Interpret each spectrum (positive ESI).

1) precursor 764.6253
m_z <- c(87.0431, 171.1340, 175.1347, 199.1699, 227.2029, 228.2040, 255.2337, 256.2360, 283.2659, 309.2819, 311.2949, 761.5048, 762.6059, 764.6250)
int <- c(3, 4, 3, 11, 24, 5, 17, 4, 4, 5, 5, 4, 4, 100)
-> Formula: undetermined. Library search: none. Eluted at 501 s.

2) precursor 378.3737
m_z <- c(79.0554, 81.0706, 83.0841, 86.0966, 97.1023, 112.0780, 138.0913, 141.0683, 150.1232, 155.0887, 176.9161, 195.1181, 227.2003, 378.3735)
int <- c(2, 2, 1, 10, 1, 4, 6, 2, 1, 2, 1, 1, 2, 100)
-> Ion formula probably C25H48NO+. Confidence 0.57. Eluted at 518 s.
Assigned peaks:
  378.3735 C25H48NO+ (precursor)
  138.0913 C8H12NO+
  97.1023 C7H13+
  86.0966 C5H12N+
  81.0706 C6H9+
  79.0554 C6H7+

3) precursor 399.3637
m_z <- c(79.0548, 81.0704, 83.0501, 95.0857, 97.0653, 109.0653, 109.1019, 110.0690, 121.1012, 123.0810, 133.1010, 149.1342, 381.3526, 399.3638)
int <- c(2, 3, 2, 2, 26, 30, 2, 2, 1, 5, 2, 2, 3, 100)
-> Tentatively campest-4-en-3-one, CC(C)C(C)CCC(C)C1CCC2C3CCC4=CC(=O)CCC4(C)C3CCC12C (C28H46O, [M+H]+). Confidence 0.69. Eluted at 540 s.
Assigned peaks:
  399.3638 C28H47O+ (precursor)
  381.3526 C28H45+ (loss of H2O)
  133.1010 C10H13+
  123.0810 C8H11O+
  121.1012 C9H13+
  109.1019 C8H13+
  109.0653 C7H9O+
  97.0653 C6H9O+
  95.0857 C7H11+
  83.0501 C5H7O+
  81.0704 C6H9+
  79.0548 C6H7+
Possible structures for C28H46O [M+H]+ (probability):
  0.69 campest-4-en-3-one, CC(C)C(C)CCC(C)C1CCC2C3CCC4=CC(=O)CCC4(C)C3CCC12C
  0.03 CCC(C)CCCC(C)C1CCC2C3CCC4=CC(=O)CCC4(C)C3CCC12C
  0.28 something else

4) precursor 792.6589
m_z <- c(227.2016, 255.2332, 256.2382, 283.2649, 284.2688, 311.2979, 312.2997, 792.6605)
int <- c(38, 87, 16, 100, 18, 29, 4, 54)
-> Ion C44H90NO10+, likely [M+NH4]+ of C44H86O10; structure open. Confidence 0.88. Eluted at 557 s.
Assigned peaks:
  792.6605 C44H90NO10+ (precursor)
  283.2649 C18H35O2+
  255.2332 C16H31O2+
  227.2016 C14H27O2+
Possible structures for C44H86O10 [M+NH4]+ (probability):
  0.57 CCCCCCCCCCCCCCCCCC(=O)OCCOCCOCCOCCOCCOCCOCCOC(=O)CCCCCCCCCCC
  0.43 something else

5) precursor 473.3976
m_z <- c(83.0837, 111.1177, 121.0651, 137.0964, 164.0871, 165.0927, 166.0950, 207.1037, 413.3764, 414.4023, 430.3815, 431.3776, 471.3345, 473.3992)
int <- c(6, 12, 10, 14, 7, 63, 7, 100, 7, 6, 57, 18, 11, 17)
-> Ion formula probably C31H53O3+. This spectrum alone may not be enough to confirm it. Much of the strong signal is not assigned to this ion. Eluted at 560 s.

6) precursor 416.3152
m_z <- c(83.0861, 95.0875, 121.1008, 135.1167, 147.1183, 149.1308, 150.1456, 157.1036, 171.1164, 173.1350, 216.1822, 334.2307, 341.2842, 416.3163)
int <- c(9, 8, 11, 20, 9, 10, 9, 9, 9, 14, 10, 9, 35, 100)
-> Ion formula probably C26H42NO3+. May be an in-source fragment. Eluted at 573 s.

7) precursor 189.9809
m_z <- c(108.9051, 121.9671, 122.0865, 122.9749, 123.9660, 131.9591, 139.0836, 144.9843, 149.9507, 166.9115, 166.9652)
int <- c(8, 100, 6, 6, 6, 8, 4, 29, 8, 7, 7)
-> Reads as inorganic or metal-containing ion. Confidence 0.80. Eluted at 606 s.

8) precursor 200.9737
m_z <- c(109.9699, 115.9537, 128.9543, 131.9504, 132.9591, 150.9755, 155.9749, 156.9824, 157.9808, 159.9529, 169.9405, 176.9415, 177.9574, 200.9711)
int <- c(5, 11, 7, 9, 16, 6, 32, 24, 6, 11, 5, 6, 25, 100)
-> Reads as inorganic or metal-containing ion. A better scan would help confirm this. Confidence 0.78. Eluted at 608 s.

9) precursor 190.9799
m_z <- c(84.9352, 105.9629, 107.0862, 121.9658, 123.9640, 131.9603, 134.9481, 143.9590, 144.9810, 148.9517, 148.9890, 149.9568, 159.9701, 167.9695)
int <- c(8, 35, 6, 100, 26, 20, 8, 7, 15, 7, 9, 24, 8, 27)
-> Reads as inorganic or metal-containing ion. Confidence 0.80. Eluted at 673 s.

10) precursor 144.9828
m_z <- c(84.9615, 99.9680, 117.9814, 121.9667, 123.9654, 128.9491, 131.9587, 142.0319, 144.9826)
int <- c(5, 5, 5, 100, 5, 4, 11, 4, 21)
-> Reads as inorganic or metal-containing ion. Confidence 0.80. Eluted at 673 s.

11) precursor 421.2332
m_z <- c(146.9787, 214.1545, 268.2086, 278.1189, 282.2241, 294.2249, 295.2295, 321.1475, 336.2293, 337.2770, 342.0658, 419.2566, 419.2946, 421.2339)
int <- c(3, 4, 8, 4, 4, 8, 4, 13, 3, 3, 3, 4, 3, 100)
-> Ion formula probably C18H39NaO7P+. A better scan would help confirm this. Eluted at 702 s.

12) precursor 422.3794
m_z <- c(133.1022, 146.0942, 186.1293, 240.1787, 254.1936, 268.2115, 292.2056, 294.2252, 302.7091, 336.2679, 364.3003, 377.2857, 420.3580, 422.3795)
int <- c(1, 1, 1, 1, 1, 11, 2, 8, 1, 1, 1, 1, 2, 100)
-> By mass alone: 133.1022 C10H13+. Formula: undetermined. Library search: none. Eluted at 709 s.

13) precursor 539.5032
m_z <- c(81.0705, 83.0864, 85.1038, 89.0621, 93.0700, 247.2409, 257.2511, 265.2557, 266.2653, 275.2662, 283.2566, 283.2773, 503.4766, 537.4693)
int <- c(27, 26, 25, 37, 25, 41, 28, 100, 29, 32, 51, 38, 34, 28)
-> Ion formula probably C34H67O4+. Much of the strong signal is not assigned to this ion. Eluted at 716 s.

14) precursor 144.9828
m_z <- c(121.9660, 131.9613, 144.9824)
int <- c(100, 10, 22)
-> Reads as inorganic or metal-containing ion. Confidence 0.80. Eluted at 724 s.

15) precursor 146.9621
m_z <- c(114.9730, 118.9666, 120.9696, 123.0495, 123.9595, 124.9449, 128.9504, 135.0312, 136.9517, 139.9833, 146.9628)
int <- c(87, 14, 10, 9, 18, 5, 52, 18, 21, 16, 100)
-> Reads as inorganic or metal-containing ion. Confidence 0.80. Eluted at 781 s.

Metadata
Species: Homo sapiens
Acquired on: maXis
Method: RP C18 LC-MS/MS positive, maXis qTOF
Extract: 90% ethanol
Material: feces (swab extract)
Dataset: AMG 500 antibiotics 09222016
Tags: Fecal, American Gut, antibiotic
